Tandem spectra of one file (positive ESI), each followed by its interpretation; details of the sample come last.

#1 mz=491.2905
strong (>30%): 79.0549 81.0705 91.0547 93.0704 95.0860 105.0703 117.0701 119.0858 129.0700 131.0856 133.1013 143.0856 145.1012 157.1012 159.1168 171.1168 173.1325 188.0706 213.1637
medium (5-30%): 95.0497 107.0859 121.1014 141.0698 147.1169 155.0855 167.0851 169.1011 181.1010 185.0964 185.1325 195.1170 205.0976 211.1481 227.1793 237.1638 474.2648
Interpretation: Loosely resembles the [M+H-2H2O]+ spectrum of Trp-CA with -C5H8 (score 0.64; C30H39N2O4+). Tentative formulas, best first: C30H39N2O4+ (92% of fragment height). The first would be C30H38N2O4 as [M+H]+. Under C30H39N2O4+: fragment formulas: 474.2648 C30H36NO4+, 237.1638 C18H21+, 227.1793 C17H23+, 213.1637 C16H21+, 211.1481 C16H19+, 205.0976 C11H13N2O2+, 195.1170 C15H15+, 188.0706 C11H10NO2+, 185.1325 C14H17+, 185.0964 C13H13O+, 181.1010 C14H13+, 173.1325 C13H17+, 171.1168 C13H15+, 169.1011 C13H13+, 167.0851 C13H11+, 159.1168 C12H15+, 157.1012 C12H13+, 155.0855 C12H11+, 147.1169 C11H15+, 145.1012 C11H13+, 143.0856 C11H11+, 141.0698 C11H9+, 133.1013 C10H13+, 131.0856 C10H11+, 129.0700 C10H9+, 121.1014 C9H13+, 119.0858 C9H11+, 117.0701 C9H9+, 107.0859 C8H11+, 105.0703 C8H9+, 95.0860 C7H11+, 95.0497 C6H7O+, 93.0704 C7H9+, 91.0547 C7H7+, 81.0705 C6H9+, 79.0549 C6H7+. Losses from the precursor: NH3 to 474.2648. Elutes at 9.3 min.

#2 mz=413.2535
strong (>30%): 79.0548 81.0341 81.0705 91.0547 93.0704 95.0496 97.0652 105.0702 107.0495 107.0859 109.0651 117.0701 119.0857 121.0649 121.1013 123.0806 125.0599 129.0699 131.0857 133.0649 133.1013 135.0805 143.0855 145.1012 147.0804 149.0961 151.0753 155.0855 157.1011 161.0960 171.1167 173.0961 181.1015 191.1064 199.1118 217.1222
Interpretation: Ion formula probably C22H37O7+. This ion alone may not settle the call. Confidence 0.69. Elutes at 8.5 min.
Fragment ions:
- 79.0548: C6H7+
- 81.0341: C5H5O+
- 81.0705: C6H9+
- 91.0547: C7H7+
- 93.0704: C7H9+
- 95.0496: C6H7O+
- 97.0652: C6H9O+
- 105.0702: C8H9+
- 107.0495: C7H7O+
- 107.0859: C8H11+
- 109.0651: C7H9O+
- 117.0701: C9H9+
- 119.0857: C9H11+
- 121.0649: C8H9O+
- 121.1013: C9H13+
- 123.0806: C8H11O+
- 125.0599: C7H9O2+
- 129.0699: C10H9+
- 131.0857: C10H11+
- 133.0649: C9H9O+
- 133.1013: C10H13+
- 135.0805: C9H11O+
- 143.0855: C11H11+
- 145.1012: C11H13+
- 147.0804: C10H11O+
- 149.0961: C10H13O+
- 151.0753: C9H11O2+
- 155.0855: C12H11+
- 157.1011: C12H13+
- 161.0960: C11H13O+
- 171.1167: C13H15+
- 173.0961: C12H13O+
- 181.1015: C14H13+
- 191.1064: C12H15O2+
- 199.1118: C14H15O+
- 217.1222: C14H17O2+

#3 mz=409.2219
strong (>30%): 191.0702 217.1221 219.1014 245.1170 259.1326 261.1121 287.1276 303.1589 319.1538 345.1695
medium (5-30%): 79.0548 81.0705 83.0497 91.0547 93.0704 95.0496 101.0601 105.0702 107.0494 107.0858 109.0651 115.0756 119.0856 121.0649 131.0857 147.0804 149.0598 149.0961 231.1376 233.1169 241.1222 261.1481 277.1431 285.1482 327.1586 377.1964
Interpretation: Ion formula probably C22H33O7+. Confidence 0.63. Elutes at 8.3 min.
Fragment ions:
- 79.0548: C6H7+
- 81.0705: C6H9+
- 83.0497: C5H7O+
- 91.0547: C7H7+
- 93.0704: C7H9+
- 95.0496: C6H7O+
- 101.0601: C5H9O2+
- 105.0702: C8H9+
- 107.0494: C7H7O+
- 107.0858: C8H11+
- 109.0651: C7H9O+
- 115.0756: C6H11O2+
- 119.0856: C9H11+
- 121.0649: C8H9O+
- 131.0857: C10H11+
- 147.0804: C10H11O+
- 149.0598: C9H9O2+
- 149.0961: C10H13O+
- 191.0702: C11H11O3+
- 217.1221: C14H17O2+
- 219.1014: C13H15O3+
- 231.1376: C15H19O2+
- 233.1169: C14H17O3+
- 245.1170: C15H17O3+
- 259.1326: C16H19O3+
- 261.1121: C15H17O4+
- 261.1481: C16H21O3+
- 277.1431: C16H21O4+
- 303.1589: C18H23O4+
- 319.1538: C18H23O5+ (C4H10O2 lost)
- 327.1586: C20H23O4+ (C2H10O3 lost)
- 345.1695: C20H25O5+ (C2H8O2 lost)
- 377.1964: C21H29O6+ (CH4O lost)

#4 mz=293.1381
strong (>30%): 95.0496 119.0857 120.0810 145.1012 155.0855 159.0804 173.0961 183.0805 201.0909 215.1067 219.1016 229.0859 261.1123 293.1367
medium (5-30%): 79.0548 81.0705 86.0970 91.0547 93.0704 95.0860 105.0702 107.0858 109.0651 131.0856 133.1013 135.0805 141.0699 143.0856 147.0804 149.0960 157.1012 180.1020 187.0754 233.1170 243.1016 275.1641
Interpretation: Losses from the precursor: CH4O to 261.1123, C2H4O2 to 233.1170, C6H10O4 to 147.0804, C6H10O5 to 131.0856. Small ions: 157.1012 C12H13+, 155.0855 C12H11+, 149.0960 C10H13O+, 145.1012 C11H13+, 143.0856 C11H11+, 141.0699 C11H9+, 135.0805 C9H11O+, 133.1013 C10H13+, 131.0856 C10H11+, 120.0810 C8H10N+, 119.0857 C9H11+, 109.0651 C7H9O+, 107.0858 C8H11+, 105.0702 C8H9+, 95.0860 C7H11+, 95.0496 C6H7O+, 93.0704 C7H9+, 91.0547 C7H7+, 86.0970 C5H12N+. Possible markers: 120.0810 (phenylalanine immonium), 91.0547 (benzyl or tropylium), 86.0970 (leucine or isoleucine immonium). Elutes at 7.7 min.

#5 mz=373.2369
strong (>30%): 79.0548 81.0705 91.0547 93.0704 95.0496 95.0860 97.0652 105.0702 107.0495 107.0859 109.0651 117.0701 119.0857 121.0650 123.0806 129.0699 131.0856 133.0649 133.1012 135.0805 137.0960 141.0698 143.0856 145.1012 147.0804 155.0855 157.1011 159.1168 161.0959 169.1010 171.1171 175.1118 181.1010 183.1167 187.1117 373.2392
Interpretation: Tentatively Prorenoate, CC12CCC(=O)C=C1C1CC1C1C2CCC2(C)C1CCC2(O)CCC(=O)O or a related isomer (C23H32O4, [M+H]+). Confidence 0.50. Elutes at 8.5 min.
Fragment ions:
- 79.0548: C6H7+
- 81.0705: C6H9+
- 91.0547: C7H7+
- 93.0704: C7H9+
- 95.0496: C6H7O+
- 95.0860: C7H11+
- 97.0652: C6H9O+
- 105.0702: C8H9+
- 107.0495: C7H7O+
- 107.0859: C8H11+
- 109.0651: C7H9O+
- 117.0701: C9H9+
- 119.0857: C9H11+
- 121.0650: C8H9O+
- 123.0806: C8H11O+
- 129.0699: C10H9+
- 131.0856: C10H11+
- 133.0649: C9H9O+
- 133.1012: C10H13+
- 135.0805: C9H11O+
- 137.0960: C9H13O+
- 141.0698: C11H9+
- 143.0856: C11H11+
- 145.1012: C11H13+
- 147.0804: C10H11O+
- 155.0855: C12H11+
- 157.1011: C12H13+
- 159.1168: C12H15+
- 161.0959: C11H13O+
- 169.1010: C13H13+
- 171.1171: C13H15+
- 175.1118: C12H15O+
- 181.1010: C14H13+
- 183.1167: C14H15+
- 187.1117: C13H15O+
- 373.2392: C23H33O4+ (precursor)
Candidates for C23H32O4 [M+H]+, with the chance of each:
- Prorenoate, CC12CCC(=O)C=C1C1CC1C1C2CCC2(C)C1CCC2(O)CCC(=O)O, p=0.16
- CCC=CCC(O)C=CC=CCC=CC=CC(C=O)CC=CCCOC=O, p=0.06
- not listed, p=0.78

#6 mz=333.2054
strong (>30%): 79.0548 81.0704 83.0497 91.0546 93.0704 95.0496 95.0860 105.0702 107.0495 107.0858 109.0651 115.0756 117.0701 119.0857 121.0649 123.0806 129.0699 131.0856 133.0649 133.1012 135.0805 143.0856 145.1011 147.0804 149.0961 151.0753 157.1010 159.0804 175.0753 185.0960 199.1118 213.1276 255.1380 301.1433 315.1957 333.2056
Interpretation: The ion is C20H29O4+. Confidence 1.00. Elutes at 8.6 min.
Fragment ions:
- 79.0548: C6H7+
- 81.0704: C6H9+
- 83.0497: C5H7O+
- 91.0546: C7H7+
- 93.0704: C7H9+
- 95.0496: C6H7O+
- 95.0860: C7H11+
- 105.0702: C8H9+
- 107.0495: C7H7O+
- 107.0858: C8H11+
- 109.0651: C7H9O+
- 115.0756: C6H11O2+
- 117.0701: C9H9+
- 119.0857: C9H11+
- 121.0649: C8H9O+
- 123.0806: C8H11O+
- 129.0699: C10H9+
- 131.0856: C10H11+
- 133.0649: C9H9O+
- 133.1012: C10H13+
- 135.0805: C9H11O+
- 143.0856: C11H11+
- 145.1011: C11H13+
- 147.0804: C10H11O+
- 149.0961: C10H13O+
- 151.0753: C9H11O2+
- 157.1010: C12H13+
- 159.0804: C11H11O+
- 175.0753: C11H11O2+
- 185.0960: C13H13O+
- 199.1118: C14H15O+
- 213.1276: C15H17O+
- 255.1380: C17H19O2+ (C3H10O2 lost)
- 315.1957: C20H27O3+ (H2O lost)
- 333.2056: C20H29O4+ (precursor)

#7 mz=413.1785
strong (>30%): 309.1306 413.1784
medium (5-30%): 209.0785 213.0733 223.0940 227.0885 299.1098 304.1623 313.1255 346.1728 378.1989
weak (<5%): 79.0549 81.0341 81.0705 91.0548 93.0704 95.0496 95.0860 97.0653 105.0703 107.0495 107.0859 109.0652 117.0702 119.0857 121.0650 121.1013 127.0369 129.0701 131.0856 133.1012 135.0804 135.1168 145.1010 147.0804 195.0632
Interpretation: Likely formula C18H30O9 ([M+Na]+, ion C18H30NaO9+). Confidence 0.88. Elutes at 8.1 min.
Fragment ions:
- 79.0549: C6H7+
- 81.0341: C5H5O+
- 81.0705: C6H9+
- 91.0548: C7H7+
- 93.0704: C7H9+
- 95.0496: C6H7O+
- 95.0860: C7H11+
- 97.0653: C6H9O+
- 105.0703: C8H9+
- 107.0495: C7H7O+
- 107.0859: C8H11+
- 109.0652: C7H9O+
- 117.0702: C9H9+
- 119.0857: C9H11+
- 121.0650: C8H9O+
- 121.1013: C9H13+
- 127.0369: C4H8NaO3+
- 129.0701: C10H9+
- 131.0856: C10H11+
- 133.1012: C10H13+
- 135.0804: C9H11O+
- 135.1168: C10H15+
- 145.1010: C11H13+
- 147.0804: C10H11O+
- 195.0632: C8H12NaO4+
- 209.0785: C9H14NaO4+
- 213.0733: C8H14NaO5+
- 223.0940: C10H16NaO4+
- 227.0885: C9H16NaO5+
- 299.1098: C12H20NaO7+
- 309.1306: C14H22NaO6+
- 313.1255: C13H22NaO7+
- 413.1784: C18H30NaO9+ (precursor)

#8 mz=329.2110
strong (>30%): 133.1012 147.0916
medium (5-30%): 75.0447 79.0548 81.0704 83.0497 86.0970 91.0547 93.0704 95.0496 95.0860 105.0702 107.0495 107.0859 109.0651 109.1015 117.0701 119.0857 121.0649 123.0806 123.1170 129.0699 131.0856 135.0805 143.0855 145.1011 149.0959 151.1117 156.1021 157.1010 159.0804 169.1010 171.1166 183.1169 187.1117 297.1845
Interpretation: Likely formula C21H28O3 ([M+H]+, ion C21H29O3+). Confidence 0.85. Elutes at 7.9 min.
Fragment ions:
- 75.0447: C3H7O2+
- 79.0548: C6H7+
- 81.0704: C6H9+
- 83.0497: C5H7O+
- 91.0547: C7H7+
- 93.0704: C7H9+
- 95.0496: C6H7O+
- 95.0860: C7H11+
- 105.0702: C8H9+
- 107.0495: C7H7O+
- 107.0859: C8H11+
- 109.0651: C7H9O+
- 109.1015: C8H13+
- 117.0701: C9H9+
- 119.0857: C9H11+
- 121.0649: C8H9O+
- 123.0806: C8H11O+
- 123.1170: C9H15+
- 129.0699: C10H9+
- 131.0856: C10H11+
- 133.1012: C10H13+
- 135.0805: C9H11O+
- 143.0855: C11H11+
- 145.1011: C11H13+
- 151.1117: C10H15O+
- 157.1010: C12H13+
- 159.0804: C11H11O+
- 169.1010: C13H13+
- 171.1166: C13H15+
- 183.1169: C14H15+
- 187.1117: C13H15O+
- 297.1845: C20H25O2+ (CH4O lost)
Candidates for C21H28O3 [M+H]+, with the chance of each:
- Pyrethrin I, C=CC=CCC1=C(C)C(OC(=O)C2C(C=C(C)C)C2(C)C)CC1=O, p=0.13
- COC1(C)C=C(C)C(C=CC(C)=CC=CC(C)=CC(=O)O)C(C)=C1, p=0.07
- COC(=O)C=C(C)C=CC=C(C)C=CC1=C(C)C(=O)CCC1(C)C, p=0.04
- Segesterone, C=C1CC2C3CCC4=CC(=O)CCC4C3CCC2(C)C1(O)C(C)=O, p=0.03
- not listed, p=0.73

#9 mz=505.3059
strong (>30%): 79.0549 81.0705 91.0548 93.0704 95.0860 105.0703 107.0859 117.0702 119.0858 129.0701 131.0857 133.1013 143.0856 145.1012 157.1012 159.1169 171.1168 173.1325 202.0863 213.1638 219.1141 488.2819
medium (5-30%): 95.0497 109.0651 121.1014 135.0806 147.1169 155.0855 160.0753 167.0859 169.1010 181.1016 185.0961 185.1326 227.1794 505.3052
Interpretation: Likely formula C31H40N2O4 ([M+H]+, ion C31H41N2O4+). Confidence 0.70. Elutes at 9.6 min.
Fragment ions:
- 79.0549: C6H7+
- 81.0705: C6H9+
- 91.0548: C7H7+
- 93.0704: C7H9+
- 95.0497: C6H7O+
- 95.0860: C7H11+
- 105.0703: C8H9+
- 107.0859: C8H11+
- 109.0651: C7H9O+
- 117.0702: C9H9+
- 119.0858: C9H11+
- 121.1014: C9H13+
- 129.0701: C10H9+
- 131.0857: C10H11+
- 133.1013: C10H13+
- 135.0806: C9H11O+
- 143.0856: C11H11+
- 145.1012: C11H13+
- 147.1169: C11H15+
- 155.0855: C12H11+
- 157.1012: C12H13+
- 159.1169: C12H15+
- 160.0753: C10H10NO+
- 167.0859: C13H11+
- 169.1010: C13H13+
- 171.1168: C13H15+
- 173.1325: C13H17+
- 181.1016: C14H13+
- 185.0961: C13H13O+
- 185.1326: C14H17+
- 202.0863: C12H12NO2+
- 213.1638: C16H21+
- 227.1794: C17H23+
- 505.3052: C31H41N2O4+ (precursor)

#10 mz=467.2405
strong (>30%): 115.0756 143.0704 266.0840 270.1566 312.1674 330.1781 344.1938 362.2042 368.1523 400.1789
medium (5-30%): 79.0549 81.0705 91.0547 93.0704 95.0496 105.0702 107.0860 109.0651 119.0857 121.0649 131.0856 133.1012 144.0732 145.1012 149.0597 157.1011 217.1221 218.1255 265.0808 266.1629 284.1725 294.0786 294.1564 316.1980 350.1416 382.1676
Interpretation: Small ions: 157.1011 C12H13+, 145.1012 C11H13+, 143.0704 C7H11O3+, 133.1012 C10H13+, 131.0856 C10H11+, 121.0649 C8H9O+, 119.0857 C9H11+, 115.0756 C6H11O2+, 109.0651 C7H9O+, 107.0860 C8H11+, 105.0702 C8H9+, 95.0496 C6H7O+, 93.0704 C7H9+, 91.0547 C7H7+, 81.0705 C6H9+. Possible markers: 91.0547 (benzyl or tropylium). Elutes at 8.6 min.

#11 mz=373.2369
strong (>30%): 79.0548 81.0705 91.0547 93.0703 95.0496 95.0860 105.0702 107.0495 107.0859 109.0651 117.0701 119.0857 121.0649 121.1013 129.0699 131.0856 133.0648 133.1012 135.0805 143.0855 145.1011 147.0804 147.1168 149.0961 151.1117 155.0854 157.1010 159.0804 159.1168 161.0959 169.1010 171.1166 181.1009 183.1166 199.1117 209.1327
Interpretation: Tentatively Prorenoate, CC12CCC(=O)C=C1C1CC1C1C2CCC2(C)C1CCC2(O)CCC(=O)O or a related isomer (C23H32O4, [M+H]+). Confidence 0.50. Elutes at 9.6 min.
Fragment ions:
- 79.0548: C6H7+
- 81.0705: C6H9+
- 91.0547: C7H7+
- 93.0703: C7H9+
- 95.0496: C6H7O+
- 95.0860: C7H11+
- 105.0702: C8H9+
- 107.0495: C7H7O+
- 107.0859: C8H11+
- 109.0651: C7H9O+
- 117.0701: C9H9+
- 119.0857: C9H11+
- 121.0649: C8H9O+
- 121.1013: C9H13+
- 129.0699: C10H9+
- 131.0856: C10H11+
- 133.0648: C9H9O+
- 133.1012: C10H13+
- 135.0805: C9H11O+
- 143.0855: C11H11+
- 145.1011: C11H13+
- 147.0804: C10H11O+
- 147.1168: C11H15+
- 149.0961: C10H13O+
- 151.1117: C10H15O+
- 155.0854: C12H11+
- 157.1010: C12H13+
- 159.0804: C11H11O+
- 159.1168: C12H15+
- 161.0959: C11H13O+
- 169.1010: C13H13+
- 171.1166: C13H15+
- 181.1009: C14H13+
- 183.1166: C14H15+
- 199.1117: C14H15O+
- 209.1327: C16H17+
Candidates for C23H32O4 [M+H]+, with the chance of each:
- Prorenoate, CC12CCC(=O)C=C1C1CC1C1C2CCC2(C)C1CCC2(O)CCC(=O)O, p=0.16
- CCC=CCC(O)C=CC=CCC=CC=CC(C=O)CC=CCCOC=O, p=0.06
- not listed, p=0.78

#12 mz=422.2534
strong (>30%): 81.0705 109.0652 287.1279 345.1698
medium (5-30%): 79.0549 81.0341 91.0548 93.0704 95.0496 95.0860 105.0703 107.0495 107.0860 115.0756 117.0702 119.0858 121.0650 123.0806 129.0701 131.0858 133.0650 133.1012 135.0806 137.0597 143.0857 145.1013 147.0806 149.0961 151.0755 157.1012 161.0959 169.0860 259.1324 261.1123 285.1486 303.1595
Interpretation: Ion formula probably C23H36NO6+. This spectrum alone may not be enough to confirm it. Confidence 0.56. Elutes at 8.4 min.
Fragment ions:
- 79.0549: C6H7+
- 81.0341: C5H5O+
- 81.0705: C6H9+
- 91.0548: C7H7+
- 93.0704: C7H9+
- 95.0496: C6H7O+
- 95.0860: C7H11+
- 105.0703: C8H9+
- 107.0495: C7H7O+
- 107.0860: C8H11+
- 109.0652: C7H9O+
- 115.0756: C6H11O2+
- 117.0702: C9H9+
- 119.0858: C9H11+
- 121.0650: C8H9O+
- 123.0806: C8H11O+
- 129.0701: C10H9+
- 131.0858: C10H11+
- 133.0650: C9H9O+
- 133.1012: C10H13+
- 135.0806: C9H11O+
- 137.0597: C8H9O2+
- 143.0857: C11H11+
- 145.1013: C11H13+
- 147.0806: C10H11O+
- 149.0961: C10H13O+
- 151.0755: C9H11O2+
- 157.1012: C12H13+
- 161.0959: C11H13O+
- 169.0860: C9H13O3+
- 259.1324: C16H19O3+
- 261.1123: C15H17O4+
- 303.1595: C18H23O4+
- 345.1698: C20H25O5+ (C3H11NO lost)

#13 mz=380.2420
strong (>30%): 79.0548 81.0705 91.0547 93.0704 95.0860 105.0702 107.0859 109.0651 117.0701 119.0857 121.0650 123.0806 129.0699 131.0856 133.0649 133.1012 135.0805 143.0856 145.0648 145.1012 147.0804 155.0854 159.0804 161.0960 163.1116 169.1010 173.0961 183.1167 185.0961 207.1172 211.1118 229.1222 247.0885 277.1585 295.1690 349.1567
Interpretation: Ion formula probably C21H34NO5+. Confidence 0.62. Elutes at 9.8 min.
Fragment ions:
- 79.0548: C6H7+
- 81.0705: C6H9+
- 91.0547: C7H7+
- 93.0704: C7H9+
- 95.0860: C7H11+
- 105.0702: C8H9+
- 107.0859: C8H11+
- 109.0651: C7H9O+
- 117.0701: C9H9+
- 119.0857: C9H11+
- 121.0650: C8H9O+
- 123.0806: C8H11O+
- 129.0699: C10H9+
- 131.0856: C10H11+
- 133.0649: C9H9O+
- 133.1012: C10H13+
- 135.0805: C9H11O+
- 143.0856: C11H11+
- 145.0648: C10H9O+
- 145.1012: C11H13+
- 147.0804: C10H11O+
- 155.0854: C12H11+
- 159.0804: C11H11O+
- 161.0960: C11H13O+
- 163.1116: C11H15O+
- 169.1010: C13H13+
- 173.0961: C12H13O+
- 183.1167: C14H15+
- 185.0961: C13H13O+
- 207.1172: C16H15+
- 277.1585: C20H21O+
- 295.1690: C20H23O2+ (CH11NO3 lost)

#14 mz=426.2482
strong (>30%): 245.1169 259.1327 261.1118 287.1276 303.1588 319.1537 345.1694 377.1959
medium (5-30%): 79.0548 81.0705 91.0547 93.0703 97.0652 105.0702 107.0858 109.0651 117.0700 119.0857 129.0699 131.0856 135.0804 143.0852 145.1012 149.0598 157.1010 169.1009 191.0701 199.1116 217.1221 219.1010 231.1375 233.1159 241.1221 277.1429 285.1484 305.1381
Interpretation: Likely formula C22H32O7 ([M+NH4]+, ion C22H36NO7+). Some main peaks are unassigned, so the spectrum may be mixed. Elutes at 8.2 min.

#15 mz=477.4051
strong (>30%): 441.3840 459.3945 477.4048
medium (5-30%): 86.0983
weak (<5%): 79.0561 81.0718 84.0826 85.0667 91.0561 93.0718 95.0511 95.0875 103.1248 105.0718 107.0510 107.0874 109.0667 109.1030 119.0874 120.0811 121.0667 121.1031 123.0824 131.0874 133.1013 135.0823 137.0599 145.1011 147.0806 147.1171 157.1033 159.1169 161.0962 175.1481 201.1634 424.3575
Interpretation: Losses from the precursor: H2O to 459.3945, 2 H2O to 441.3840. Small ions: 147.1171 C11H15+, 145.1011 C11H13+, 133.1013 C10H13+. Elutes at 7.8 min.

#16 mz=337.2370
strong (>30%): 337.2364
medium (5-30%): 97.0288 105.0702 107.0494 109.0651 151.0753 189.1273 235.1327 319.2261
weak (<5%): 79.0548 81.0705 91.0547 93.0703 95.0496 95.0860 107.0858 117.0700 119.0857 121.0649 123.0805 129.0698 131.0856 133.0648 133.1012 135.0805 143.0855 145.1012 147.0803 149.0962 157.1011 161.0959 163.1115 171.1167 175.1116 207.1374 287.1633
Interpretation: The ion is C20H33O4+. Confidence 0.98. Elutes at 7.6 min.
Fragment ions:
- 79.0548: C6H7+
- 81.0705: C6H9+
- 91.0547: C7H7+
- 93.0703: C7H9+
- 95.0496: C6H7O+
- 95.0860: C7H11+
- 97.0288: C5H5O2+
- 105.0702: C8H9+
- 107.0494: C7H7O+
- 107.0858: C8H11+
- 109.0651: C7H9O+
- 117.0700: C9H9+
- 119.0857: C9H11+
- 121.0649: C8H9O+
- 123.0805: C8H11O+
- 129.0698: C10H9+
- 131.0856: C10H11+
- 133.0648: C9H9O+
- 133.1012: C10H13+
- 135.0805: C9H11O+
- 143.0855: C11H11+
- 145.1012: C11H13+
- 147.0803: C10H11O+
- 149.0962: C10H13O+
- 151.0753: C9H11O2+
- 157.1011: C12H13+
- 161.0959: C11H13O+
- 163.1115: C11H15O+
- 171.1167: C13H15+
- 175.1116: C12H15O+
- 189.1273: C13H17O+
- 207.1374: C13H19O2+
- 235.1327: C14H19O3+
- 337.2364: C20H33O4+ (precursor)

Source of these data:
Source given for the study: environmental samples
MS platform: Q Exactive
Study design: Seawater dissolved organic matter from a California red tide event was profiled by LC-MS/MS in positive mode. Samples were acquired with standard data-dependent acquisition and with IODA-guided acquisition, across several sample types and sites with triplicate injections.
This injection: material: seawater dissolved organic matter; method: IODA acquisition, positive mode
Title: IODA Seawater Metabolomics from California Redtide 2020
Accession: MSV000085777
